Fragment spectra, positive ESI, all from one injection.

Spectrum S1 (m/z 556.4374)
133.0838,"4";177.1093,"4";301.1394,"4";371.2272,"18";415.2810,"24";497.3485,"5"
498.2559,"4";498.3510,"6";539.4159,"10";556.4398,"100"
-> Composition C28H62NO9+; not identified further. A better scan would help confirm this. Eluted at 1.6 min.

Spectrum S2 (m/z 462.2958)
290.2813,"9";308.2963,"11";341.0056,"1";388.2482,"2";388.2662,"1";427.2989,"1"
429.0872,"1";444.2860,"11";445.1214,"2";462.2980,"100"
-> Tentatively the lipid LPE O-18:3 (C23H44NO6P, [M+H]+). This spectrum alone may not be enough to confirm it. Estimated probability 0.54. Eluted at 1.6 min.
Annotated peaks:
462.2980: C23H45NO6P+ precursor
444.2860: C23H43NO5P+ (H2O lost)
308.2963: C20H38NO+ (C3H7O5P lost)

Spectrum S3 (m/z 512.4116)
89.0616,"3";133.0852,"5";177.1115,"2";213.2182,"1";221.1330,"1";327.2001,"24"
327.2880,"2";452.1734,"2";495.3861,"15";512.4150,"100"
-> Best ion formula, uncertain: C26H58NO8+. A better scan would help confirm this. Estimated probability 0.77. Eluted at 1.6 min.
Ranked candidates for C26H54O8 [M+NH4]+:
Dodecylheptaglycol, CCCCCCCCCCCCOCCOCCOCCOCCOCCOCCOCCO (0.11)
CCCCCCCCCCC(C)OCCOCCOCCOCCOCCOCCOCCO (in silico) (0.03)
not listed (0.86)
Annotated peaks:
512.4150: C26H58NO8+ precursor
327.2001: C14H31O8+ (C12H27N lost)
177.1115: C8H17O4+
133.0852: C6H13O3+

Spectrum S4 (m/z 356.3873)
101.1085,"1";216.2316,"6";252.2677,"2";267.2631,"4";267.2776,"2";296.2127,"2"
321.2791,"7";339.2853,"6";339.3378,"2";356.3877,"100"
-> Best ion formula, uncertain: C23H50NO+. This spectrum alone may not be enough to confirm it. Eluted at 1.7 min.

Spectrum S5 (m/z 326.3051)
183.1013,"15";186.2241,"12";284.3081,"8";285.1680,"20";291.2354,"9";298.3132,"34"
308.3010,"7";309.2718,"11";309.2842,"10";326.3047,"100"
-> Best ion formula, uncertain: C20H40NO2+. Eluted at 1.7 min.

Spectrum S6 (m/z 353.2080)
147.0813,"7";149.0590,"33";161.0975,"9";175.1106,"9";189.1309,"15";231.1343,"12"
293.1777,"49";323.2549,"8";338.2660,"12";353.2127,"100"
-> Best ion formula, uncertain: C23H29O3+. A better scan would help confirm this. Eluted at 1.7 min.

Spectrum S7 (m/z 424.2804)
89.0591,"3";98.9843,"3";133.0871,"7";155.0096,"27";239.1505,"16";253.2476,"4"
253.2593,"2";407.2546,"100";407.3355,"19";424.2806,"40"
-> Neutral losses: NH3 to 407.2546. Ranked ion formulas (unconfirmed): C22H38N3O5+ 0.59. Under C22H38N3O5+: assigned ions: 407.2546 C22H35N2O5+, 155.0096 C5H3N2O4+. Eluted at 1.7 min.

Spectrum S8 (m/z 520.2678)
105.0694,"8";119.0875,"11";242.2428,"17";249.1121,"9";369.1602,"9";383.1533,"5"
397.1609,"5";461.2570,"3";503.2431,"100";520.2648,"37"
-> Neutral losses: NH3 to 503.2431. Small ions: 105.0694 C8H9+. Eluted at 1.7 min.

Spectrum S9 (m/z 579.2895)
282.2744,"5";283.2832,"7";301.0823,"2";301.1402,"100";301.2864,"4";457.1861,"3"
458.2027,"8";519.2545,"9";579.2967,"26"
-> Composition C32H44NaO8+; not identified further. A better scan would help confirm this. Estimated probability 0.95. Eluted at 1.7 min.
Annotated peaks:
579.2967: C32H44NaO8+ precursor
301.1402: C16H22NaO4+

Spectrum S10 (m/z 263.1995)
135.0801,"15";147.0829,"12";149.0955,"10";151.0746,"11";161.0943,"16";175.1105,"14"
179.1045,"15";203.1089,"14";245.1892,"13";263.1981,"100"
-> Neutral losses: H2O to 245.1892. Eluted at 1.7 min.

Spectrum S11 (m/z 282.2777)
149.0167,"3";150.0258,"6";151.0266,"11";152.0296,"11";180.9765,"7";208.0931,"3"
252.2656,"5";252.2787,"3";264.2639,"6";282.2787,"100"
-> Best ion formula, uncertain: C18H36NO+. Eluted at 1.7 min.

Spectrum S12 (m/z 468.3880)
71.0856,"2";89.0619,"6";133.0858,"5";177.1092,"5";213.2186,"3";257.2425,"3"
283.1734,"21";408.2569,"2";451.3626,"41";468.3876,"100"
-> [M+NH4]+ of C24H50O7; a weak lead is Hexaethylene glycol monododecyl ether, CCCCCCCCCCCCOCCOCCOCCOCCOCCOCCO or something close to it. A better scan would help confirm this. Estimated probability 0.65. Eluted at 1.8 min.
Ranked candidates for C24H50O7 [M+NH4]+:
Hexaethylene glycol monododecyl ether, CCCCCCCCCCCCOCCOCCOCCOCCOCCOCCO (0.65)
not listed (0.35)
Annotated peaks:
468.3876: C24H54NO7+ precursor
451.3626: C24H51O7+ (NH3 lost)
71.0856: C5H11+

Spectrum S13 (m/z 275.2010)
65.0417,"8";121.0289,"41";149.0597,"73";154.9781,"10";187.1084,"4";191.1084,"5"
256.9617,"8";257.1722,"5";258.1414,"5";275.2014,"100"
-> Ranked ion formulas (unconfirmed): C18H27O2+ 0.68. Under C18H27O2+: fragments: 149.0597 C9H9O2+, 121.0289 C7H5O2+. Eluted at 1.8 min.

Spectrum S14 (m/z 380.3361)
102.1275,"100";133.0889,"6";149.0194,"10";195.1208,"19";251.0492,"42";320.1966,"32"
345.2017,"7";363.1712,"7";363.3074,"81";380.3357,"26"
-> Composition C20H46NO5+; not identified further. A better scan would help confirm this. Eluted at 1.8 min.

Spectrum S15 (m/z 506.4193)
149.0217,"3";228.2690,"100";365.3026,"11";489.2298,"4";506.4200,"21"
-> Ranked ion formulas (unconfirmed): C31H56NO4+ 0.63. Eluted at 1.9 min.

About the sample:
Organism or sample type: Mus musculus
Study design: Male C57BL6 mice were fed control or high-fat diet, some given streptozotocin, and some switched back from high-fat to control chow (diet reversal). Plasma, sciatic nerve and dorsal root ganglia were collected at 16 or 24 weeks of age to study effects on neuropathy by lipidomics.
Time: 16 weeks of age
Strain: C57BL/6
Treatment: high-fat diet plus streptozotocin
Material: dorsal root ganglia
Study: Metabolomics Workbench ST000676 - GNPS - Effect of high fat diet and streptozotocin treatment on neuropathy
Repository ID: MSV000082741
